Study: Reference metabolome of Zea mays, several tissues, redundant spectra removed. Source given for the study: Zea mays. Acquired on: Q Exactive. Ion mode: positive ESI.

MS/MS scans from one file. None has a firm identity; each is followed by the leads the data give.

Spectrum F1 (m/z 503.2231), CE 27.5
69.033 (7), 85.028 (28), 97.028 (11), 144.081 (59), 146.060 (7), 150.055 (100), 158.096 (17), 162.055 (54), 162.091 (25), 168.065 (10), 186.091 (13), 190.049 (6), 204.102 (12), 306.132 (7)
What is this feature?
Ranked ion formulas (unconfirmed): C22H35N2O11+ (100% of fragment height). Under C22H35N2O11+: peaks explained: 306.132 C16H20NO5+, 204.102 C12H14NO2+, 190.049 C10H8NO3+, 186.091 C12H12NO+, 168.065 C8H10NO3+, 162.091 C10H12NO+, 162.055 C9H8NO2+, 158.096 C11H12N+, 150.055 C8H8NO2+, 146.060 C9H8NO+, 144.081 C10H10N+, 97.028 C5H5O2+, 85.028 C4H5O2+, 69.033 C4H5O+.

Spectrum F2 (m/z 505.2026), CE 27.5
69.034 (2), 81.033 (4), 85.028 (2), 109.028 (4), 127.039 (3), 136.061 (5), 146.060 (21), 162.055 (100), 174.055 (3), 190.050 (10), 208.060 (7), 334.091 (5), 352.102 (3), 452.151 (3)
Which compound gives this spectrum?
Ion formula probably C21H33N2O12+. Confidence 0.84.
Peak assignments: 146.060 C9H8NO+; 162.055 C9H8NO2+; 190.050 C10H8NO3+; 208.060 C10H10NO4+

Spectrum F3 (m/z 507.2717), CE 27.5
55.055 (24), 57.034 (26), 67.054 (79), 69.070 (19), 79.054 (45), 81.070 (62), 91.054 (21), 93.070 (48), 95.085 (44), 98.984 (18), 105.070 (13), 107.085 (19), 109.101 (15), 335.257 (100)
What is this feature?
Probably LPG 18:3, C24H43O9P, as [M+H]+. Confidence 0.87.
Peak assignments: 55.055 C4H7+; 57.034 C3H5O+; 67.054 C5H7+; 69.070 C5H9+; 79.054 C6H7+; 81.070 C6H9+; 91.054 C7H7+; 93.070 C7H9+; 95.085 C7H11+; 98.984 H4O4P+; 105.070 C8H9+; 107.085 C8H11+; 109.101 C8H13+; 335.257 C21H35O3+

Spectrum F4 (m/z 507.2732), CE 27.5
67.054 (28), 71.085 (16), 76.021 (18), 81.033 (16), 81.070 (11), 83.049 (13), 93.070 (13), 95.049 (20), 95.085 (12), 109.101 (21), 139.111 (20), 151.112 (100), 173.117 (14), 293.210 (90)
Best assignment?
Ranked ion formulas (unconfirmed): C31H39O6+ (88% of fragment height). Under C31H39O6+: main product ions: 293.210 C18H29O3+, 173.117 C9H17O3+, 151.112 C10H15O+, 139.111 C9H15O+, 109.101 C8H13+, 95.085 C7H11+, 95.049 C6H7O+, 93.070 C7H9+, 83.049 C5H7O+, 81.070 C6H9+, 81.033 C5H5O+, 71.085 C5H11+, 67.054 C5H7+.

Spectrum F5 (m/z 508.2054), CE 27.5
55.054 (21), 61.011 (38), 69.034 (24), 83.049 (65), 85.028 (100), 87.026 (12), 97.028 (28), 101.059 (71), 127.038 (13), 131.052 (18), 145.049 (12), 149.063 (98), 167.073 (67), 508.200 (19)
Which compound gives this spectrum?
Ranked ion formulas (unconfirmed): C18H38NO13S+ (100% of fragment height). Fragments with one fitting formula: 145.049 C6H9O4+, 127.038 C6H7O3+, 101.059 C5H9O2+, 97.028 C5H5O2+, 85.028 C4H5O2+, 83.049 C5H7O+, 69.034 C4H5O+, 55.054 C4H7+.

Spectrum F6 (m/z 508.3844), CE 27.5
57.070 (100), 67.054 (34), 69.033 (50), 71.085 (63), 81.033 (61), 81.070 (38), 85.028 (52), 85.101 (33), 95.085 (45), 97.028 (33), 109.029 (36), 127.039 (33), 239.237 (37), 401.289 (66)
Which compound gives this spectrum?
Ranked ion formulas (unconfirmed): C26H54NO8+ (89% of fragment height). Top candidate: [M+NH4]+ of C26H50O8. Under C26H54NO8+: fragment formulas: 239.237 C16H31O+, 127.039 C6H7O3+, 109.029 C6H5O2+, 97.028 C5H5O2+, 95.085 C7H11+, 85.101 C6H13+, 85.028 C4H5O2+, 81.070 C6H9+, 81.033 C5H5O+, 71.085 C5H11+, 69.033 C4H5O+, 67.054 C5H7+, 57.070 C4H9+.

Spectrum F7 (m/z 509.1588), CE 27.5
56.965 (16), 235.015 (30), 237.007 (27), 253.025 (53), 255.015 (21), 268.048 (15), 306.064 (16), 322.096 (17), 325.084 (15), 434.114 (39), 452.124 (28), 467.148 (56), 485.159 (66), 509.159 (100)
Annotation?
Ranked ion formulas (unconfirmed): C23H29N2O9S+ (89% of fragment height). Neutral losses: C2H2O to 467.148.

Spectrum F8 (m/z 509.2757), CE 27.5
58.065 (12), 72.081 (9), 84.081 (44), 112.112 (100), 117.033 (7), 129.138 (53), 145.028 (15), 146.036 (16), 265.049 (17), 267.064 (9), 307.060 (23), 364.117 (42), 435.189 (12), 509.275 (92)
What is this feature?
Ion formula probably C28H37N4O5+. Confidence 0.69.
Peak assignments: 58.065 C3H8N+; 72.081 C4H10N+; 84.081 C5H10N+; 112.112 C7H14N+; 117.033 C8H5O+; 129.138 C7H17N2+; 145.028 C9H5O2+; 146.036 C9H6O2+•; 265.049 C16H9O4+; 267.064 C16H11O4+; 307.060 C18H11O5+; 364.117 C21H18NO5+; 509.275 C28H37N4O5+ (precursor)

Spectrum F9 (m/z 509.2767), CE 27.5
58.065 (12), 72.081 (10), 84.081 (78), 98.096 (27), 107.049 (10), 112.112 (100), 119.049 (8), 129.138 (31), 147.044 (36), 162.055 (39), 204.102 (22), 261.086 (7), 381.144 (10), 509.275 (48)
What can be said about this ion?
Likely IDRX-42, Cn1cc(-c2ccc(CNc3cc(-c4cnc5cc(OCCCN6CCCC6)ccn45)ncn3)cc2)cn1 (C29H32N8O, [M+H]+). Confidence 0.70.
Peak assignments: 58.065 C3H8N+; 72.081 C4H10N+ from *N1CCCC1; 84.081 C5H10N+ from *CN1CCCC1; 98.096 C6H12N+ from *CCN1CCCC1; 107.049 C7H7O+; 112.112 C7H14N+ from *CCCN1CCCC1; 119.049 C8H7O+; 129.138 C7H17N2+; 381.144 C22H17N6O+; 509.275 C29H33N8O+ (precursor)
Chance of each structure for C29H32N8O [M+H]+: IDRX-42, Cn1cc(-c2ccc(CNc3cc(-c4cnc5cc(OCCCN6CCCC6)ccn45)ncn3)cc2)cn1, p=0.70; none of these, p=0.30

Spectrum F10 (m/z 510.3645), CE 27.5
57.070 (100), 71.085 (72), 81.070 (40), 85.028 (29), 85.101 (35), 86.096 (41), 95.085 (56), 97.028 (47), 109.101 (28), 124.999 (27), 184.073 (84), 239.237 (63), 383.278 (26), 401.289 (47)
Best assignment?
Fragments with one fitting formula: 109.101 C8H13+, 97.028 C5H5O2+, 95.085 C7H11+, 86.096 C5H12N+, 85.101 C6H13+, 85.028 C4H5O2+, 81.070 C6H9+, 71.085 C5H11+, 57.070 C4H9+.

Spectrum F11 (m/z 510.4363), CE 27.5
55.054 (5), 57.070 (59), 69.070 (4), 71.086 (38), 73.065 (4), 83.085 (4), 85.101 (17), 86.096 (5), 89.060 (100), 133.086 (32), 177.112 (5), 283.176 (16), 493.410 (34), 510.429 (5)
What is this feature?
[M+NH4]+ of C27H56O7; a weak lead is CCCCCCCCCCCCCCCOCCOCCOCCOCCOCCOCCO or something close to it. Class: Organooxygen compounds. Confidence 0.57.
Peak assignments: 55.054 C4H7+; 57.070 C4H9+; 69.070 C5H9+; 71.086 C5H11+; 73.065 C4H9O+; 85.101 C6H13+; 283.176 C12H27O7+; 493.410 C27H57O7+
Chance of each structure for C27H56O7 [M+NH4]+: CCCCCCCCCCCCCCCOCCOCCOCCOCCOCCOCCO, p=0.57; none of these, p=0.43

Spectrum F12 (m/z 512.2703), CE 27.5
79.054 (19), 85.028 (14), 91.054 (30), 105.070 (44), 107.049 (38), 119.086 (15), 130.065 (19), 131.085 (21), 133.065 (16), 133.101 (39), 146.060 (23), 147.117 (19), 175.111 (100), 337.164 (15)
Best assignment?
Ranked ion formulas (unconfirmed): C22H42NO12+ (96% of fragment height). Under C22H42NO12+: assigned ions: 175.111 C12H15O+, 147.117 C11H15+, 133.101 C10H13+, 133.065 C9H9O+, 131.085 C10H11+, 119.086 C9H11+, 107.049 C7H7O+, 105.070 C8H9+, 91.054 C7H7+, 85.028 C4H5O2+, 79.054 C6H7+.

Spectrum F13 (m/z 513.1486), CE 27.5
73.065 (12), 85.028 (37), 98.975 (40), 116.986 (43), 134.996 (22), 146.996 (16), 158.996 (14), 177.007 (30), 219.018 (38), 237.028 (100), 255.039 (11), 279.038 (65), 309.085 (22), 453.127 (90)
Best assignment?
Neutral losses: C2H4O2 to 453.127. Fragments with one fitting formula: 85.028 C4H5O2+, 73.065 C4H9O+.

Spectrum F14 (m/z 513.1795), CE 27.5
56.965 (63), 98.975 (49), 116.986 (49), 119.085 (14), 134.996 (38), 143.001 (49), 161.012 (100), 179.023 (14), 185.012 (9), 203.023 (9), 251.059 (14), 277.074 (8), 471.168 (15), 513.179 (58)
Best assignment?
Neutral losses: C2H2O to 471.168. Fragments with one fitting formula: 119.085 C9H11+.

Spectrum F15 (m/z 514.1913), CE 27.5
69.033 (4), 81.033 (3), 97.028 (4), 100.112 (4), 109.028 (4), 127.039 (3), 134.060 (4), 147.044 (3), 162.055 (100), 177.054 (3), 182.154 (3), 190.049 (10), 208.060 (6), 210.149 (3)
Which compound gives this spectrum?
Ion formula probably C23H32NO12+. Confidence 0.77.
Peak assignments: 97.028 C5H5O2+; 100.112 C6H14N+; 109.028 C6H5O2+; 162.055 C9H8NO2+; 190.049 C10H8NO3+; 208.060 C10H10NO4+

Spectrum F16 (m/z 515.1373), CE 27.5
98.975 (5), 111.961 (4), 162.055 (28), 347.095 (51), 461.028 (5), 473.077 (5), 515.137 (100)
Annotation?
Ion formula probably C20H28NaO14+. Confidence 0.65.
Peak assignments: 347.095 C12H20NaO10+; 515.137 C20H28NaO14+ (precursor)

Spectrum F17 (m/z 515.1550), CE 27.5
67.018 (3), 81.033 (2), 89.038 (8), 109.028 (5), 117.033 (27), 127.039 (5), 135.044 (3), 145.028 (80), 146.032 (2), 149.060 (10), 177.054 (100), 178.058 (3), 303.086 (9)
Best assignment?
Ion formula probably C26H27O11+. Class: Cinnamic acids and derivatives. Confidence 0.90.
Peak assignments: 89.038 C7H5+; 109.028 C6H5O2+; 117.033 C8H5O+; 127.039 C6H7O3+; 145.028 C9H5O2+; 149.060 C9H9O2+; 177.054 C10H9O3+; 303.086 C16H15O6+
Chance of each structure for C26H28O12 [M+H-H2O]+: COc1cc(C=CC(=O)OC2C(O)C(O)C(O)C(OC(=O)C=Cc3ccc(O)c(OC)c3)C2O)ccc1O, p=0.09; COc1cc(C=CC(=O)OC2C(O)C(O)C(OC(=O)C=Cc3ccc(O)c(OC)c3)C(O)C2O)ccc1O, p=0.06; none of these, p=0.85

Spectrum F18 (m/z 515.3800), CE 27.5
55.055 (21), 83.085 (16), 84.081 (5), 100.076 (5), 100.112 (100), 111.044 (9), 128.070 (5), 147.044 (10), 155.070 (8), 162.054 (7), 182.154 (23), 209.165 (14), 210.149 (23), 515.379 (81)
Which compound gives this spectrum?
Ion formula probably C26H51N4O6+. Confidence 0.51.
Peak assignments: 55.055 C4H7+; 83.085 C6H11+; 84.081 C5H10N+; 100.076 C5H10NO+; 100.112 C6H14N+; 111.044 C6H7O2+; 128.070 C6H10NO2+; 147.044 C9H7O2+; 155.070 C8H11O3+; 162.054 C9H8NO2+; 182.154 C11H20NO+; 209.165 C12H21N2O+; 210.149 C12H20NO2+; 515.379 C26H51N4O6+ (precursor)
Chance of each structure for C26H50N4O6 [M+H]+: NCCCCCCNC(=O)CCCCC(=O)OCCOC(=O)CCCCC(=O)NCCCCCCN (in silico), p=0.13; none of these, p=0.87

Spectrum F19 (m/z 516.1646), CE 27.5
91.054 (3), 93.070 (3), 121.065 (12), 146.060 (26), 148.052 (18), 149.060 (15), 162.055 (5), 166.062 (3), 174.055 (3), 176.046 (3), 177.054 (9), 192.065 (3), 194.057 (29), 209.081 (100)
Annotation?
Ranked ion formulas (unconfirmed): C29H26NO8+ (97% of fragment height); C21H30N3O10S+ (97% of fragment height). Under C29H26NO8+: main product ions: 209.081 C11H13O4+, 177.054 C10H9O3+, 162.055 C9H8NO2+, 149.060 C9H9O2+, 146.060 C9H8NO+, 121.065 C8H9O+.

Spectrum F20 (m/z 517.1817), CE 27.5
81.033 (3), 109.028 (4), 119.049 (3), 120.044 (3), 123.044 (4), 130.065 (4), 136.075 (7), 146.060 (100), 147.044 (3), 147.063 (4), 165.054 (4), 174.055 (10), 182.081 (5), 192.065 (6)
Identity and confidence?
Ranked ion formulas (unconfirmed): C25H29N2O10+ (96% of fragment height). Fragments with one fitting formula: 136.075 C8H10NO+.

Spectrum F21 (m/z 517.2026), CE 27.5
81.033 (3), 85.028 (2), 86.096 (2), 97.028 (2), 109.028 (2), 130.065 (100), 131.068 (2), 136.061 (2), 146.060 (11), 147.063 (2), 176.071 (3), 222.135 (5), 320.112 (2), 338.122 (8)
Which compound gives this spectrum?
[M+NH4]+ of C22H29NO12; a weak lead is O=C(Cc1c[nH]c2ccccc12)OC1C(O)C(O)C(O)C(OC2OC(CO)C(O)C(O)C2O)C1O or something close to it. Class: Indoles and derivatives. Confidence 0.51.
Peak assignments: 130.065 C9H8N+; 146.060 C9H8NO+; 338.122 C16H20NO7+
Chance of each structure for C22H29NO12 [M+NH4]+: O=C(Cc1c[nH]c2ccccc12)OC1C(O)C(O)C(O)C(OC2OC(CO)C(O)C(O)C2O)C1O, p=0.26; O=C(Cc1c[nH]c2ccccc12)OC1C(O)C(O)C(OC2OC(CO)C(O)C(O)C2O)C(O)C1O, p=0.09; O=C(Cc1c[nH]c2ccccc12)OC1C(O)C(O)C(O)C(O)C1OC1OC(CO)C(O)C(O)C1O, p=0.03; none of these, p=0.62

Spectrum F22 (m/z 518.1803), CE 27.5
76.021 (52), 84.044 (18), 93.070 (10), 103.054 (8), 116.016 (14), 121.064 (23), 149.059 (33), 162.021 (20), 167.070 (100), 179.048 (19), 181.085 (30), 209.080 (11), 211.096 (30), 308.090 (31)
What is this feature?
Ion C21H32N3O10S+, likely [M+H]+ of C21H31N3O10S; structure open. Confidence 0.85.
Peak assignments: 76.021 C2H6NS+; 84.044 C4H6NO+; 93.070 C7H9+; 103.054 C8H7+; 116.016 C4H6NOS+; 121.064 C8H9O+; 149.059 C9H9O2+; 162.021 C5H8NO3S+; 167.070 C9H11O3+; 181.085 C10H13O3+; 209.080 C11H13O4+; 211.096 C11H15O4+
Chance of each structure for C21H31N3O10S [M+H]+: COc1cc(C(CCO)SCC(NC(=O)CCC(N)C(=O)O)C(=O)NCC(=O)O)cc(OC)c1O (in silico), p=0.22; none of these, p=0.78

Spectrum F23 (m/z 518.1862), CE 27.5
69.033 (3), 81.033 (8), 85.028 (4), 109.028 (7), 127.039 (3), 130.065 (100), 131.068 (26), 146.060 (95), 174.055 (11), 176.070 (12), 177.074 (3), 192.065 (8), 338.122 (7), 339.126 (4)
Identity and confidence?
Fragments with one fitting formula: 130.065 C9H8N+, 109.028 C6H5O2+, 81.033 C5H5O+.

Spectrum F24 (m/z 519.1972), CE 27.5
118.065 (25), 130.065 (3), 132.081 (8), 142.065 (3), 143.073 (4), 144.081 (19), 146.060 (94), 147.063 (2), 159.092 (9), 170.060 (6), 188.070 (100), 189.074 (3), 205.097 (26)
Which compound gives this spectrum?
Ranked ion formulas (unconfirmed): C25H31N2O10+ (94% of fragment height). Under C25H31N2O10+: main product ions: 205.097 C11H13N2O2+, 188.070 C11H10NO2+, 170.060 C11H8NO+, 159.092 C10H11N2+, 146.060 C9H8NO+, 144.081 C10H10N+, 132.081 C9H10N+, 118.065 C8H8N+.

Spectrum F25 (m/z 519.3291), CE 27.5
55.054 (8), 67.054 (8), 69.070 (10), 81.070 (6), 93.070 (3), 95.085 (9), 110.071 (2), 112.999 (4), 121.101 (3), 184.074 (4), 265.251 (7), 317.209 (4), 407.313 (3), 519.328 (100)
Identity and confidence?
Fragments with one fitting formula: 121.101 C9H13+, 110.071 C5H8N3+, 95.085 C7H11+, 93.070 C7H9+, 81.070 C6H9+, 69.070 C5H9+, 67.054 C5H7+, 55.054 C4H7+.

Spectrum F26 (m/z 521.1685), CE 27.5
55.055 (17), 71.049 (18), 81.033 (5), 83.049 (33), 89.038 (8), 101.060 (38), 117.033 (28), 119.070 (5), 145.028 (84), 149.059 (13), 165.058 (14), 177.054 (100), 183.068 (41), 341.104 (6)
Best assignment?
Ranked ion formulas (unconfirmed): C24H30N2O9P+ (98% of fragment height). Fragments with one fitting formula: 101.060 C5H9O2+, 89.038 C7H5+, 83.049 C5H7O+, 71.049 C4H7O+, 55.055 C4H7+.

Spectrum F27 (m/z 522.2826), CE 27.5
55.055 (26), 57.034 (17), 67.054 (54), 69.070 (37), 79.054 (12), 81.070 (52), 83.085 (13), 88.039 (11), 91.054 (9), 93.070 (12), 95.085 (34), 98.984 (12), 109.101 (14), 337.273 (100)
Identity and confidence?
Probably LPS 18:2, C24H44NO9P, as [M+H]+. Confidence 0.84.
Peak assignments: 55.055 C4H7+; 57.034 C3H5O+; 67.054 C5H7+; 69.070 C5H9+; 79.054 C6H7+; 81.070 C6H9+; 83.085 C6H11+; 88.039 C3H6NO2+; 91.054 C7H7+; 93.070 C7H9+; 95.085 C7H11+; 98.984 H4O4P+; 109.101 C8H13+; 337.273 C21H37O3+

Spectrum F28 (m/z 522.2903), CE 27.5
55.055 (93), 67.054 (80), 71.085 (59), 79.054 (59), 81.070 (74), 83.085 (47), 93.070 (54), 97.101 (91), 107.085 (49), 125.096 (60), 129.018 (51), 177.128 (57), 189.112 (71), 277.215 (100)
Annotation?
Fragments with one fitting formula: 125.096 C8H13O+, 107.085 C8H11+, 97.101 C7H13+, 93.070 C7H9+, 83.085 C6H11+, 81.070 C6H9+, 79.054 C6H7+, 71.085 C5H11+, 67.054 C5H7+, 55.055 C4H7+.

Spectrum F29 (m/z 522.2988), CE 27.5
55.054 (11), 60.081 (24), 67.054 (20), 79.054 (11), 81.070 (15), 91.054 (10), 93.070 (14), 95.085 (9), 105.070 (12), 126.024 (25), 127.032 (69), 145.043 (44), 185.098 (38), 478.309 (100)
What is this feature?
Ranked ion formulas (unconfirmed): C27H44N3O5S+ (100% of fragment height). Neutral losses: CO2 to 478.309. Fragments with one fitting formula: 105.070 C8H9+, 95.085 C7H11+, 93.070 C7H9+, 91.054 C7H7+, 81.070 C6H9+, 79.054 C6H7+, 67.054 C5H7+, 60.081 C3H10N+, 55.054 C4H7+.
